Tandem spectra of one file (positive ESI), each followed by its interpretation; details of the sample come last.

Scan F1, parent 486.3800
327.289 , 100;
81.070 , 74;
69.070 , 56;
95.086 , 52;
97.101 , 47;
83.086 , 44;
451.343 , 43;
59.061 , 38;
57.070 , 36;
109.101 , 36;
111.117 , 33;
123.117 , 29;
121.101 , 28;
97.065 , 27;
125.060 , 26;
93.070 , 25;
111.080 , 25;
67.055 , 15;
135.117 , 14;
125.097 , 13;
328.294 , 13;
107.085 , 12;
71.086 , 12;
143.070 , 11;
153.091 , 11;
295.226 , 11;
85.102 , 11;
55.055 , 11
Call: Ion formula probably C27H52NO6+. (p = 0.59). Elutes at 5.0 min.
Assigned peaks: m/z 55.055 C4H7+; m/z 57.070 C4H9+; m/z 67.055 C5H7+; m/z 69.070 C5H9+; m/z 71.086 C5H11+; m/z 81.070 C6H9+; m/z 83.086 C6H11+; m/z 85.102 C6H13+; m/z 93.070 C7H9+; m/z 95.086 C7H11+; m/z 97.065 C6H9O+; m/z 97.101 C7H13+; m/z 107.085 C8H11+; m/z 109.101 C8H13+; m/z 111.080 C7H11O+; m/z 111.117 C8H15+; m/z 121.101 C9H13+; m/z 123.117 C9H15+; m/z 125.060 C7H9O2+; m/z 125.097 C8H13O+; m/z 135.117 C10H15+; m/z 143.070 C7H11O3+; m/z 153.091 C9H13O2+; m/z 295.226 C18H31O3+; m/z 327.289 C20H39O3+; m/z 451.343 C27H47O5+ (H2O + NH3 lost)

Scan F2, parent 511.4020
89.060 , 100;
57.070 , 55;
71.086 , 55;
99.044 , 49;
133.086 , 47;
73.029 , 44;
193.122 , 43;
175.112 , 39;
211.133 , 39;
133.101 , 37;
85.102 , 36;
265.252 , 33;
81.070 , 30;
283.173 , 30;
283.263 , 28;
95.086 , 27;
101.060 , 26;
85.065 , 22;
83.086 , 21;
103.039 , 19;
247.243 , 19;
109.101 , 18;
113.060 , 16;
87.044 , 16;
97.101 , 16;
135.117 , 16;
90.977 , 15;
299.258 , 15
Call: Low-mass fragments fit 135.117 C10H15+, 133.101 C10H13+, 109.101 C8H13+, 103.039 C4H7O3+, 97.101 C7H13+, 95.086 C7H11+, 89.060 C4H9O2+, 87.044 C4H7O2+, 85.102 C6H13+, 83.086 C6H11+, 81.070 C6H9+, 73.029 C3H5O2+, 71.086 C5H11+, 57.070 C4H9+. Ranked ion formulas (unconfirmed): C30H55O6+ (96% of fragment height). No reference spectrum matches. Elutes at 5.0 min.

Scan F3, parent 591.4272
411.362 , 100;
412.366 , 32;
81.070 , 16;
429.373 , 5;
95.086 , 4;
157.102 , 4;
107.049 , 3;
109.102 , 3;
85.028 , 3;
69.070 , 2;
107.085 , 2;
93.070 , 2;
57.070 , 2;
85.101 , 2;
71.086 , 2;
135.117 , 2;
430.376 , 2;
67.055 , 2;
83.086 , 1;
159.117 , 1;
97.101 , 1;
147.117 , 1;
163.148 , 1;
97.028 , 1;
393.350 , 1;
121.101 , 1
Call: [M+H]+ of C35H58O7; a weak lead is CCC(CCC(C)C1CCC2C3C(=O)C=C4CC(OC5OC(CO)C(O)C(O)C5O)CCC4(C)C3CCC12C)C(C)C or something close to it. Likely class: Steroids and steroid derivatives. (p = 0.67). Elutes at 5.1 min.
Ranked candidates for C35H58O7 [M+H]+: CCC(CCC(C)C1CCC2C3C(=O)C=C4CC(OC5OC(CO)C(O)C(O)C5O)CCC4(C)C3CCC12C)C(C)C, p=0.67; other, p=0.33
Assigned peaks: m/z 81.070 C6H9+; m/z 411.362 C29H47O+; m/z 429.373 C29H49O2+

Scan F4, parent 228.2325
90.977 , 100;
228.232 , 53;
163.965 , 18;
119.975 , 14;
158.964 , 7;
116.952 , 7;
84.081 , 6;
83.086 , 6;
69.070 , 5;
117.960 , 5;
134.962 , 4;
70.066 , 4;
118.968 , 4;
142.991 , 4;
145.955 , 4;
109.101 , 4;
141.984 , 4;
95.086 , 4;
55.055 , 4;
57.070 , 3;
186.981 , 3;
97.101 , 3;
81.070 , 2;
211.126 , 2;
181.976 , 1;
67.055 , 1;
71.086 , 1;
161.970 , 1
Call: Ion formula probably C14H30NO+. A better scan would help confirm this. Much of the strong signal is not assigned to this ion. Elutes at 5.1 min.

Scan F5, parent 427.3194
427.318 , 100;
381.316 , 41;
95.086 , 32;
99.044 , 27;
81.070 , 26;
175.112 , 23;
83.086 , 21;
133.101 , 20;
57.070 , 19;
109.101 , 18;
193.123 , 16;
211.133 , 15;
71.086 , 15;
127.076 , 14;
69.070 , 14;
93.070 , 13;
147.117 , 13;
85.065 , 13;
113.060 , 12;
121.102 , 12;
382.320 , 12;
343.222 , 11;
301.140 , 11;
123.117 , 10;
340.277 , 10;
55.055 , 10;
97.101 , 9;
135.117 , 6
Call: Ion formula probably C28H43O3+. A better scan would help confirm this. (p = 0.87). Elutes at 5.1 min.
Assigned peaks: m/z 55.055 C4H7+; m/z 57.070 C4H9+; m/z 69.070 C5H9+; m/z 71.086 C5H11+; m/z 81.070 C6H9+; m/z 83.086 C6H11+; m/z 85.065 C5H9O+; m/z 93.070 C7H9+; m/z 95.086 C7H11+; m/z 97.101 C7H13+; m/z 99.044 C5H7O2+; m/z 109.101 C8H13+; m/z 113.060 C6H9O2+; m/z 121.102 C9H13+; m/z 123.117 C9H15+; m/z 127.076 C7H11O2+; m/z 133.101 C10H13+; m/z 135.117 C10H15+; m/z 147.117 C11H15+; m/z 175.112 C12H15O+; m/z 193.123 C12H17O2+; m/z 211.133 C12H19O3+; m/z 340.277 C24H36O+•; m/z 381.316 C27H41O+ (CH2O2 lost); m/z 427.318 precursor

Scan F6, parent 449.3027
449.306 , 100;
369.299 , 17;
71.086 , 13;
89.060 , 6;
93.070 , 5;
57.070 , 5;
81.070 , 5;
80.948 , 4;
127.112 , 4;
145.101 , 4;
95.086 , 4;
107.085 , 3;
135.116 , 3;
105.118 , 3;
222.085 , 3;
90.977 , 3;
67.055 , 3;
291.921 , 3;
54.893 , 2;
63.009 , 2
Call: Ion C28H42NaO3+, likely [M+Na]+ of C28H42O3; structure open. A better scan would help confirm this. (p = 0.75). Elutes at 5.1 min.
Assigned peaks: m/z 57.070 C4H9+; m/z 67.055 C5H7+; m/z 71.086 C5H11+; m/z 81.070 C6H9+; m/z 93.070 C7H9+; m/z 95.086 C7H11+; m/z 107.085 C8H11+; m/z 127.112 C8H15O+; m/z 135.116 C10H15+; m/z 145.101 C11H13+; m/z 449.306 precursor

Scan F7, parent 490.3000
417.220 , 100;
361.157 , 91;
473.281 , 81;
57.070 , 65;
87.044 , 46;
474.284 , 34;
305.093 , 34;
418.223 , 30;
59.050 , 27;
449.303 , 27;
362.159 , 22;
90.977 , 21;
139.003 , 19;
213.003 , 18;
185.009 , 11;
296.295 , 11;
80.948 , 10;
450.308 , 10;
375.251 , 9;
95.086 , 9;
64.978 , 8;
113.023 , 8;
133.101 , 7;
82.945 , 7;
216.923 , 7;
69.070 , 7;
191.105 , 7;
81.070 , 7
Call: Ion formula probably C24H44NO9+. This ion alone may not settle the call. Much of the strong signal is not assigned to this ion. Elutes at 5.1 min.

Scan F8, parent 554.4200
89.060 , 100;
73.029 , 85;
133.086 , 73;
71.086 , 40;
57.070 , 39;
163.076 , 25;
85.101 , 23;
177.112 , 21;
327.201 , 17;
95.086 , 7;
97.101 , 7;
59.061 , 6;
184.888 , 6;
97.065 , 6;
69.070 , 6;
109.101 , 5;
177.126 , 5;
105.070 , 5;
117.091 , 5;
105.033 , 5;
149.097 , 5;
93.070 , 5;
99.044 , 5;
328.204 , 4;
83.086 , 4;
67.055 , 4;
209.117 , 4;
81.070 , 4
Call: Low-mass fragments fit 109.101 C8H13+, 97.101 C7H13+, 95.086 C7H11+, 89.060 C4H9O2+, 85.101 C6H13+, 73.029 C3H5O2+, 71.086 C5H11+, 69.070 C5H9+, 59.061 C2H7N2+, 57.070 C4H9+. No confident formula. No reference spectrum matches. Elutes at 5.1 min.

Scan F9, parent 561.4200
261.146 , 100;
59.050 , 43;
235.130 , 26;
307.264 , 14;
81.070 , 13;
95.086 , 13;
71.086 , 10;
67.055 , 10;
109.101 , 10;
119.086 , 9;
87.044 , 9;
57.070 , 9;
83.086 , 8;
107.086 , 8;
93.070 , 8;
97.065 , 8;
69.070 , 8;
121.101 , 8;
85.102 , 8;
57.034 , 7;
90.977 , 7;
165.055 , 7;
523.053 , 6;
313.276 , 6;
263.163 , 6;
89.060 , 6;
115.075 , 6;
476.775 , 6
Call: Low-mass fragments fit 121.101 C9H13+, 119.086 C9H11+, 109.101 C8H13+, 107.086 C8H11+, 95.086 C7H11+, 93.070 C7H9+, 89.060 C4H9O2+, 87.044 C4H7O2+, 85.102 C6H13+, 83.086 C6H11+, 81.070 C6H9+, 71.086 C5H11+, 69.070 C5H9+, 67.055 C5H7+, 59.050 C3H7O+, 57.070 C4H9+, 57.034 C3H5O+. No confident formula. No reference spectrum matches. Elutes at 5.1 min.

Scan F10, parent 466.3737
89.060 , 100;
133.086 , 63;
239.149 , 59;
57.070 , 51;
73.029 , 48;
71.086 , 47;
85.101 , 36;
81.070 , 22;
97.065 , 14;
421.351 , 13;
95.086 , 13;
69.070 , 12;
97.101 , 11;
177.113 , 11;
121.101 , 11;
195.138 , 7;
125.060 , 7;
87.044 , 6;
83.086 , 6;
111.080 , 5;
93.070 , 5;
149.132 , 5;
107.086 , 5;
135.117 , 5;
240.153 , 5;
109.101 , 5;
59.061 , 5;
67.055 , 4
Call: Ion C24H52NO7+, likely [M+NH4]+ of C24H48O7; structure open. A better scan would help confirm this. (p = 0.92). Elutes at 5.1 min.
Ranked candidates for C24H48O7 [M+NH4]+: CCCCCCCCCCCCCC(=O)OCCOCCOCCOCCOCCO, p=0.31; other, p=0.69
Assigned peaks: m/z 57.070 C4H9+; m/z 67.055 C5H7+; m/z 69.070 C5H9+; m/z 71.086 C5H11+; m/z 73.029 C3H5O2+; m/z 81.070 C6H9+; m/z 83.086 C6H11+; m/z 85.101 C6H13+; m/z 87.044 C4H7O2+; m/z 93.070 C7H9+; m/z 95.086 C7H11+; m/z 97.065 C6H9O+; m/z 97.101 C7H13+; m/z 107.086 C8H11+; m/z 109.101 C8H13+; m/z 111.080 C7H11O+; m/z 121.101 C9H13+; m/z 125.060 C7H9O2+; m/z 135.117 C10H15+; m/z 149.132 C11H17+; m/z 195.138 C12H19O2+; m/z 239.149 C10H23O6+; m/z 421.351 C23H49O6+ (CH3NO lost)

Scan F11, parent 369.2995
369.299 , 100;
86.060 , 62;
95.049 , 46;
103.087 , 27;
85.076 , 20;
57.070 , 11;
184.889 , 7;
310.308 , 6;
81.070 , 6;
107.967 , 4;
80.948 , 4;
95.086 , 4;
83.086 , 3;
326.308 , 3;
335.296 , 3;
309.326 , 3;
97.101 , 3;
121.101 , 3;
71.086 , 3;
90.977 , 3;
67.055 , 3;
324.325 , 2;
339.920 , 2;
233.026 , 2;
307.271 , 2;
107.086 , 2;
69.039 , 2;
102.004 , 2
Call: Ion formula probably C22H41O4+. A better scan would help confirm this. Elutes at 5.1 min.

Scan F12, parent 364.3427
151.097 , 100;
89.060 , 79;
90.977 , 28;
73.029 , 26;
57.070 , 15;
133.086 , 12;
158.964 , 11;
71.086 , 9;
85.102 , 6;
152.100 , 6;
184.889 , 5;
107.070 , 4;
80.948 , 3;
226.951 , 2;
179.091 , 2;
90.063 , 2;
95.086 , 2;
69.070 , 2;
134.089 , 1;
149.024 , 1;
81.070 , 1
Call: [M+NH4]+ of C20H42O4; a weak lead is 2-[2-(2-tetradecoxyethoxy)ethoxy]ethanol, CCCCCCCCCCCCCCOCCOCCOCCO or something close to it. Likely class: Organooxygen compounds. (p = 0.70). Elutes at 5.1 min.
Ranked candidates for C20H42O4 [M+NH4]+: 2-[2-(2-tetradecoxyethoxy)ethoxy]ethanol, CCCCCCCCCCCCCCOCCOCCOCCO, p=0.70; other, p=0.30
Assigned peaks: m/z 57.070 C4H9+; m/z 71.086 C5H11+; m/z 73.029 C3H5O2+; m/z 85.102 C6H13+; m/z 107.070 C4H11O3+; m/z 151.097 C6H15O4+

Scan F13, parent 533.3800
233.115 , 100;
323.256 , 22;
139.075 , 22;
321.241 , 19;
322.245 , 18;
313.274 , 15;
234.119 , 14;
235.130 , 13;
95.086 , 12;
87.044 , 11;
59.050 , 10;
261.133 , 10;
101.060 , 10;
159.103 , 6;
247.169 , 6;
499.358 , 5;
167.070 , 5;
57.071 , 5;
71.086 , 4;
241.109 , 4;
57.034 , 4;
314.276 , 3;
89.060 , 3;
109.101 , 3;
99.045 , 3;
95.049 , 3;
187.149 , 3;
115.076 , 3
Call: Low-mass fragments fit 159.103 C8H15O3+, 95.086 C7H11+, 87.044 C4H7O2+, 59.050 C3H7O+, 57.071 C4H9+. No confident formula. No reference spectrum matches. Elutes at 5.1 min.

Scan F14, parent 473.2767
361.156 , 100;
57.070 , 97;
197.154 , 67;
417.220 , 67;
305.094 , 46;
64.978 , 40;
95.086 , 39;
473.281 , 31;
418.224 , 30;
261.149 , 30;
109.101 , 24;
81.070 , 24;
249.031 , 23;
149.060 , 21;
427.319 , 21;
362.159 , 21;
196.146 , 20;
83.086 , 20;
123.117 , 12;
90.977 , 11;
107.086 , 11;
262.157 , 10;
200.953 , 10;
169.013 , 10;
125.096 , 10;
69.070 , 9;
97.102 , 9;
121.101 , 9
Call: Ion formula probably C28H38N2NaO3+. (p = 0.62). Elutes at 5.1 min.
Assigned peaks: m/z 57.070 C4H9+; m/z 69.070 C5H9+; m/z 81.070 C6H9+; m/z 83.086 C6H11+; m/z 95.086 C7H11+; m/z 97.102 C7H13+; m/z 107.086 C8H11+; m/z 109.101 C8H13+; m/z 121.101 C9H13+; m/z 123.117 C9H15+; m/z 125.096 C8H13O+; m/z 149.060 C9H9O2+; m/z 197.154 C12H21O2+; m/z 261.149 C16H21O3+; m/z 262.157 C17H21NNa+; m/z 473.281 precursor

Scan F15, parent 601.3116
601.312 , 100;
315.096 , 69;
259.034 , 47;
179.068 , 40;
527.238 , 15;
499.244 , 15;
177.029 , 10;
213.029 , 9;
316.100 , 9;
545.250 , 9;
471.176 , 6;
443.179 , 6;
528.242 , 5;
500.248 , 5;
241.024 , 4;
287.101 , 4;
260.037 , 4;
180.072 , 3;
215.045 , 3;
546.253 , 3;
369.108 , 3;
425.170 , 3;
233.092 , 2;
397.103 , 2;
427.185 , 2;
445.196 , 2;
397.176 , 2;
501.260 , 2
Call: Ion C28H51NaO10P+, likely [M+Na]+ of C28H51O10P; structure open. (p = 0.84). Elutes at 5.1 min.
Assigned peaks: m/z 177.029 C4H11NaO4P+; m/z 179.068 C8H12NaO3+; m/z 213.029 C7H11NaO4P+; m/z 215.045 C7H13NaO4P+; m/z 241.024 C8H11NaO5P+; m/z 259.034 C8H13NaO6P+; m/z 315.096 C12H21NaO6P+; m/z 369.108 C15H23NaO7P+; m/z 443.179 C19H33NaO8P+; m/z 471.176 C20H33NaO9P+; m/z 527.238 C24H41NaO9P+ (C4H10O lost); m/z 545.250 C24H43NaO10P+ (C4H8 lost); m/z 601.312 precursor

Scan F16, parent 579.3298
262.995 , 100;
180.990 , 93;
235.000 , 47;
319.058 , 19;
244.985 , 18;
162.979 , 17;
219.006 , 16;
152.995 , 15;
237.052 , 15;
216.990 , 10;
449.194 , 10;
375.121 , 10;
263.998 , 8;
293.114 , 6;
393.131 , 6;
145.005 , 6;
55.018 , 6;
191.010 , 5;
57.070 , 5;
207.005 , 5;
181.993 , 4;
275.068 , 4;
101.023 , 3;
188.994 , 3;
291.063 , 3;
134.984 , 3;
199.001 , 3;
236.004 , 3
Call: Ion C28H52O10P+, likely [M+H]+ of C28H51O10P; structure open. (p = 0.86). Elutes at 5.1 min.
Ranked candidates for C28H51O10P [M+H]+: CCCCOC(=O)CC(C(=O)OCCCC)P(=O)(OCCCC)C(CC(=O)OCCCC)C(=O)OCCCC (in silico), p=0.18; other, p=0.82
Assigned peaks: m/z 55.018 C3H3O+; m/z 57.070 C4H9+; m/z 145.005 C5H6O3P+; m/z 152.995 C3H6O5P+; m/z 162.979 C4H4O5P+; m/z 180.990 C4H6O6P+; m/z 191.010 C6H8O5P+; m/z 207.005 C6H8O6P+; m/z 216.990 C7H6O6P+; m/z 219.006 C7H8O6P+; m/z 235.000 C7H8O7P+; m/z 237.052 C8H14O6P+; m/z 244.985 C8H6O7P+; m/z 262.995 C8H8O8P+; m/z 293.114 C12H22O6P+; m/z 393.131 C16H26O9P+; m/z 449.194 C20H34O9P+

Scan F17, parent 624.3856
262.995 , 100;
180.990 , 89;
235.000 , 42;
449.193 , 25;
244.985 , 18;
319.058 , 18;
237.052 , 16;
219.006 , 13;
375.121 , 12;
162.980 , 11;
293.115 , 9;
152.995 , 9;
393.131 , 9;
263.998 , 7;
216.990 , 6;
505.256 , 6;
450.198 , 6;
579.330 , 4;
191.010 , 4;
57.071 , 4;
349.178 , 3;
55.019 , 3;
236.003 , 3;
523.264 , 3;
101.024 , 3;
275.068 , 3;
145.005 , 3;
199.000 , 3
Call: Ion formula probably C30H59NO10P+. (p = 0.67). Elutes at 5.1 min.
Assigned peaks: m/z 152.995 C3H6O5P+; m/z 162.980 C4H4O5P+; m/z 180.990 C4H6O6P+; m/z 191.010 C6H8O5P+; m/z 216.990 C7H6O6P+; m/z 219.006 C7H8O6P+; m/z 235.000 C7H8O7P+; m/z 237.052 C8H14O6P+; m/z 244.985 C8H6O7P+; m/z 262.995 C8H8O8P+; m/z 293.115 C12H22O6P+; m/z 579.330 C28H52O10P+ (C2H7N lost)

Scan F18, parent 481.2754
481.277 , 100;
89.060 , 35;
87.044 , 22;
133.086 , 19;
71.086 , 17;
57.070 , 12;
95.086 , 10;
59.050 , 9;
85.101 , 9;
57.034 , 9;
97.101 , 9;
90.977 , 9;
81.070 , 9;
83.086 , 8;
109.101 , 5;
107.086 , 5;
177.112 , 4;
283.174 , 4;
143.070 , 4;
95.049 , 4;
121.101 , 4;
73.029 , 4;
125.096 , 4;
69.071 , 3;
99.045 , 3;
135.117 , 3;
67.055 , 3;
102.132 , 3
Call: Ion C24H42NaO8+, likely [M+Na]+ of C24H42O8; structure open. This ion alone may not settle the call. (p = 0.74). Elutes at 5.1 min.
Assigned peaks: m/z 57.034 C3H5O+; m/z 57.070 C4H9+; m/z 59.050 C3H7O+; m/z 67.055 C5H7+; m/z 69.071 C5H9+; m/z 71.086 C5H11+; m/z 73.029 C3H5O2+; m/z 81.070 C6H9+; m/z 83.086 C6H11+; m/z 85.101 C6H13+; m/z 87.044 C4H7O2+; m/z 89.060 C4H9O2+; m/z 95.049 C6H7O+; m/z 95.086 C7H11+; m/z 97.101 C7H13+; m/z 99.045 C5H7O2+; m/z 107.086 C8H11+; m/z 109.101 C8H13+; m/z 121.101 C9H13+; m/z 125.096 C8H13O+; m/z 133.086 C6H13O3+; m/z 135.117 C10H15+; m/z 143.070 C7H11O3+; m/z 177.112 C8H17O4+; m/z 283.174 C12H27O7+; m/z 481.277 precursor

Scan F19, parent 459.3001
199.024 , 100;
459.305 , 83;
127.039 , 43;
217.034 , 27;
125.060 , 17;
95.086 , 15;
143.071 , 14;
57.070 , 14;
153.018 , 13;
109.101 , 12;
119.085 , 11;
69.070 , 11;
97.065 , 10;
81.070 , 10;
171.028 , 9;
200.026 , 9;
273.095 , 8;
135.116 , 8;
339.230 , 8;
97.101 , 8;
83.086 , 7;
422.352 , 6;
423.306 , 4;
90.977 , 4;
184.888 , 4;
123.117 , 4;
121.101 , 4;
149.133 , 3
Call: Low-mass fragments fit 135.116 C10H15+, 119.085 C9H11+, 109.101 C8H13+, 97.101 C7H13+, 95.086 C7H11+, 83.086 C6H11+, 81.070 C6H9+, 69.070 C5H9+, 57.070 C4H9+. No confident formula. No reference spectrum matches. Elutes at 5.1 min.

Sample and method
Mass spectrometer: Q Exactive
Run type: blank
Method: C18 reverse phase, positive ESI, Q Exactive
Keywords: SEED, untargeted metabolomics, fecal
